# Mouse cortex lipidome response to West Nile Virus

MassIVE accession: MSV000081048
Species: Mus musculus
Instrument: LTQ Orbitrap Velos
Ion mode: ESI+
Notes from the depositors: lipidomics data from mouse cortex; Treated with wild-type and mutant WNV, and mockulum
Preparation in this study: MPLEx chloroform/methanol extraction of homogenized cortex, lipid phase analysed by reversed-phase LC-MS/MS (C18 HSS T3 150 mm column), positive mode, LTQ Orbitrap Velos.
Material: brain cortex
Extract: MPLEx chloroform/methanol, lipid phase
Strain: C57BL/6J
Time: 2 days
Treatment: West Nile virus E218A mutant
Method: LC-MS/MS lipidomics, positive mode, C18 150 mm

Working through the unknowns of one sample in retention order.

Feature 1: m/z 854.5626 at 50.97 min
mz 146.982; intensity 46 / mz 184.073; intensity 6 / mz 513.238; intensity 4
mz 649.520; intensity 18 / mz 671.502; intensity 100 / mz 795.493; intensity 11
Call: Ion C48H82NNaO8P+, likely [M+Na]+ of C48H82NO8P; structure open.
Assigned peaks: 795.493 C45H73NaO8P+ (loss of C3H9N); 146.982 C2H5NaO4P+

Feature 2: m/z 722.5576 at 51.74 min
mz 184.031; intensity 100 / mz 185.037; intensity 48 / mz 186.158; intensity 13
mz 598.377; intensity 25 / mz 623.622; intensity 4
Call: Ion formula probably C39H79NO8P+. What was isolated is the M+2 isotope of that ion.

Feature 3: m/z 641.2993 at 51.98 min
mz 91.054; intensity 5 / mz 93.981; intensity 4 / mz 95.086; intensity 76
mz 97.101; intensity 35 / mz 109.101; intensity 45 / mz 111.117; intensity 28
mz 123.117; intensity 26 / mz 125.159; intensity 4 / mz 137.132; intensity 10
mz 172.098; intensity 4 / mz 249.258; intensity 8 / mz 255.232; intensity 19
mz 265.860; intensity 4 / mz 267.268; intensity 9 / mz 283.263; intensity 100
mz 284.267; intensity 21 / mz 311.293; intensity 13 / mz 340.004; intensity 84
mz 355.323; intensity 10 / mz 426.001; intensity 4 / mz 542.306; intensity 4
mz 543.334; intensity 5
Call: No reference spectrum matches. No confident formula. Small ions: 137.132 C10H17+, 123.117 C9H15+, 111.117 C8H15+, 109.101 C8H13+, 97.101 C7H13+, 95.086 C7H11+.

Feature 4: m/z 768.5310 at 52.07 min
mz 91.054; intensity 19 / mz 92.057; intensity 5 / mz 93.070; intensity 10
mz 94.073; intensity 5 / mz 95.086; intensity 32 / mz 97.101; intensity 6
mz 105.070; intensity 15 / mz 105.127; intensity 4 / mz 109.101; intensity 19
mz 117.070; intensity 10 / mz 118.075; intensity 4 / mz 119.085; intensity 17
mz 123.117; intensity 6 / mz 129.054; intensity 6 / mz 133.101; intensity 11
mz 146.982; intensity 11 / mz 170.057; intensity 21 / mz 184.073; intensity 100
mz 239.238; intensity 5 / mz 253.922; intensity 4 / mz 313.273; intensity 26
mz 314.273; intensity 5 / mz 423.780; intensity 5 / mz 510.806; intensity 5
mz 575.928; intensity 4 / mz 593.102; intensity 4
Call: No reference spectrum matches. No confident formula. Small ions: 133.101 C10H13+, 123.117 C9H15+, 119.085 C9H11+, 117.070 C9H9+, 109.101 C8H13+, 105.070 C8H9+, 97.101 C7H13+, 95.086 C7H11+, 93.070 C7H9+, 91.054 C7H7+. Possible markers: 91.054 (benzyl or tropylium).

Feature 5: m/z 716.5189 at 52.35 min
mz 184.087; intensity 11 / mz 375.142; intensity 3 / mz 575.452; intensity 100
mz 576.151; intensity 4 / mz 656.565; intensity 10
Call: Ion formula C39H75NO8P+; adduct and structure open. A better scan would help confirm this.

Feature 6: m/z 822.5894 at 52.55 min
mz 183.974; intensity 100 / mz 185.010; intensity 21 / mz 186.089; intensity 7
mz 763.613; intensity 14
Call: Ion formula probably C47H83NO8P+. What was isolated is the M+2 isotope of that ion.

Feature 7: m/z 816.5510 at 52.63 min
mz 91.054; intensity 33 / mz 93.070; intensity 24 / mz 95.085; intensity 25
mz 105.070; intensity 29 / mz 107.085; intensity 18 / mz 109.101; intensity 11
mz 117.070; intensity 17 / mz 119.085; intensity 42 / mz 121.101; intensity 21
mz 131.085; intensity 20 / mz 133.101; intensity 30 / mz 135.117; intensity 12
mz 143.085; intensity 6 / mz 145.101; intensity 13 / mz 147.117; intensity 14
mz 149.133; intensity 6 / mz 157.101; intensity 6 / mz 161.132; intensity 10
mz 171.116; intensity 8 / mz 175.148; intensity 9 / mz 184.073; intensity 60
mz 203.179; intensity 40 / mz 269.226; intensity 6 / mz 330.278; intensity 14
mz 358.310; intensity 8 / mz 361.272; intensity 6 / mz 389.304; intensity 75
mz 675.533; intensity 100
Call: Ion formula C47H79NO8P+; adduct and structure open.
Assigned peaks: 389.304 C25H41O3+; 358.310 C24H40NO+; 330.278 C22H36NO+; 269.226 C20H29+; 203.179 C15H23+; 184.073 C5H15NO4P+; 175.148 C13H19+; 171.116 C13H15+; 161.132 C12H17+; 157.101 C12H13+; 149.133 C11H17+; 147.117 C11H15+; 145.101 C11H13+; 143.085 C11H11+; 135.117 C10H15+; 133.101 C10H13+; 131.085 C10H11+; 121.101 C9H13+; 119.085 C9H11+; 117.070 C9H9+; 109.101 C8H13+; 107.085 C8H11+; 105.070 C8H9+; 95.085 C7H11+; 93.070 C7H9+; 91.054 C7H7+

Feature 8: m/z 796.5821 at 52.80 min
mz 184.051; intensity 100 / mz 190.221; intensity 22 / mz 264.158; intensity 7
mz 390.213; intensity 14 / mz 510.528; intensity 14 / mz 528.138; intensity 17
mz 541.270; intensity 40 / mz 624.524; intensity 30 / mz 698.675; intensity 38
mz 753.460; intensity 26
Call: Ion formula probably C45H83NO8P+.

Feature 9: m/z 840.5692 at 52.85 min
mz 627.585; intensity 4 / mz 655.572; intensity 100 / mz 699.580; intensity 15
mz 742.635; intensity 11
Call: Ion C46H83NO10P+, likely [M+H]+ of C46H82NO10P; structure open.

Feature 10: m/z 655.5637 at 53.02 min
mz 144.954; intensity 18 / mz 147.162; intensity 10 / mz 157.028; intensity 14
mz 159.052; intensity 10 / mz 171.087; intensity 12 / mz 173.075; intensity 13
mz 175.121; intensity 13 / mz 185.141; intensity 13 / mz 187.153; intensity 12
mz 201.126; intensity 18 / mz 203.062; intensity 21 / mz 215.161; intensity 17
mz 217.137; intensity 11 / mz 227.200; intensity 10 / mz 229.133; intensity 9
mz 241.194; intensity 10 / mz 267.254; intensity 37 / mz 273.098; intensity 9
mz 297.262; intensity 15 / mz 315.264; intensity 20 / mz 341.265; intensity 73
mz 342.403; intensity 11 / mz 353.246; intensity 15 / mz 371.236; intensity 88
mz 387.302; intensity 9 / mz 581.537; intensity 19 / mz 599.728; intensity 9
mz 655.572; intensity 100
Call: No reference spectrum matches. No confident formula. Small ions: 171.087 C6H11N4O2+.

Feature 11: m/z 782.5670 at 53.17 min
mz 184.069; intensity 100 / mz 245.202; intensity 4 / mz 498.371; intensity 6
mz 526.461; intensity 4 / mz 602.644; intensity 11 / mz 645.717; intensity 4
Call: Ion formula C44H81NO8P+; adduct and structure open. Much of the strong signal is not assigned to this ion.

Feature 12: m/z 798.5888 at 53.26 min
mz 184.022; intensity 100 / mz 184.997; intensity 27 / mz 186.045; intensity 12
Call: Ion formula probably C45H83NO8P+. What was isolated is the M+2 isotope of that ion.

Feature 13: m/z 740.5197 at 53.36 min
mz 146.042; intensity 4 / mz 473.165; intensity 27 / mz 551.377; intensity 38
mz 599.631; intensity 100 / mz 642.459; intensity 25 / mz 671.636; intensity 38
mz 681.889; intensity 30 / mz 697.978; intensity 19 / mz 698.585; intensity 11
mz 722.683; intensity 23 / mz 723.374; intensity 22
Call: Ion formula probably C41H75NO8P+. A better scan would help confirm this. Much of the strong signal is not assigned to this ion.

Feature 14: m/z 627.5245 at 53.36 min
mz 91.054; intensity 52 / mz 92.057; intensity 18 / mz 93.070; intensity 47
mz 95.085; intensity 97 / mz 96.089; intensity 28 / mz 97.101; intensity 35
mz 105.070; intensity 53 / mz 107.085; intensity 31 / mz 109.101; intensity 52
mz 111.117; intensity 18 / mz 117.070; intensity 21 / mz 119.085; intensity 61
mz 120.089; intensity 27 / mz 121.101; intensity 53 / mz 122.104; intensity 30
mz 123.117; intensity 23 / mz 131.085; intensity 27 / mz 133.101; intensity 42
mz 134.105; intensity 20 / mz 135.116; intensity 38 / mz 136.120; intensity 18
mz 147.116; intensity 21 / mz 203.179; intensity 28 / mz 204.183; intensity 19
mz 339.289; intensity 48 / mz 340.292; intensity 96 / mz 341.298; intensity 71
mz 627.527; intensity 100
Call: Ion formula probably C41H69O4+.

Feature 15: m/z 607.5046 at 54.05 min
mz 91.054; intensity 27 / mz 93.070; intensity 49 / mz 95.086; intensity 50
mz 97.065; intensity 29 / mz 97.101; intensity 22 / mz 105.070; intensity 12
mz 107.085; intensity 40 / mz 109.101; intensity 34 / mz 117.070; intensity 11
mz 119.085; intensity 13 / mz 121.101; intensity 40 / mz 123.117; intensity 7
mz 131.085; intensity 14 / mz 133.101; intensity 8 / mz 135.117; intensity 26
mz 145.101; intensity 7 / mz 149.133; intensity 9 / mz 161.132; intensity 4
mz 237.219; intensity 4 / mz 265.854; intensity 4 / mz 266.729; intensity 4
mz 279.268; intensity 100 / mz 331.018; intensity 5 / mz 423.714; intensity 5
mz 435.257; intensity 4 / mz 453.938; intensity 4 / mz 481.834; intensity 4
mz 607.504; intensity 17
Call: Ion formula probably C41H67O3+.
Assigned peaks: 607.504 C41H67O3+ precursor; 279.268 C19H35O+; 161.132 C12H17+; 145.101 C11H13+; 135.117 C10H15+; 133.101 C10H13+; 131.085 C10H11+; 123.117 C9H15+; 121.101 C9H13+; 119.085 C9H11+; 117.070 C9H9+; 109.101 C8H13+; 107.085 C8H11+; 105.070 C8H9+; 97.101 C7H13+; 97.065 C6H9O+; 95.086 C7H11+; 93.070 C7H9+; 91.054 C7H7+

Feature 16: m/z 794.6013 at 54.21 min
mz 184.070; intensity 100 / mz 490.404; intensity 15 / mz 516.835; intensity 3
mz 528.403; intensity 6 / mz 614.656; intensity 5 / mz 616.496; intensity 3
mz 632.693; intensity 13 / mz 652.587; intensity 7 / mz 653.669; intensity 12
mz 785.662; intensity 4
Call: Ion formula probably C46H85NO7P+.

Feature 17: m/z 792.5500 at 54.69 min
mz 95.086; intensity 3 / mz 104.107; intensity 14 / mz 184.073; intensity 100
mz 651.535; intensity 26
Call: Ion formula probably C45H79NO8P+.
Assigned peaks: 651.535 C43H71O4+; 184.073 C5H15NO4P+; 104.107 C5H14NO+

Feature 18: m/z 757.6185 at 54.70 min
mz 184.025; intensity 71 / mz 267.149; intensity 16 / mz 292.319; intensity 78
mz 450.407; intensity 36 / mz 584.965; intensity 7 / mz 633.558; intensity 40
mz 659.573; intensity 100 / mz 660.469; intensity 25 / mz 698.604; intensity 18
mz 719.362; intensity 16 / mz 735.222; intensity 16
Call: A weak lead: SM 38:2;O2, C43H85N2O6P, [M+H]+.

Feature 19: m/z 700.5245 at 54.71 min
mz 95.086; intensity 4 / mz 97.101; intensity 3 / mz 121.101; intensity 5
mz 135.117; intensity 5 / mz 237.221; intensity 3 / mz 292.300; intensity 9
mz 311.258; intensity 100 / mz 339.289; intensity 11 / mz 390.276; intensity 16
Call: Likely the lipid PE O-34:3 (C39H74NO7P, [M+H]+).
Assigned peaks: 390.276 C20H41NO4P+; 339.289 C21H39O3+; 311.258 C19H35O3+; 292.300 C20H38N+; 135.117 C10H15+; 121.101 C9H13+
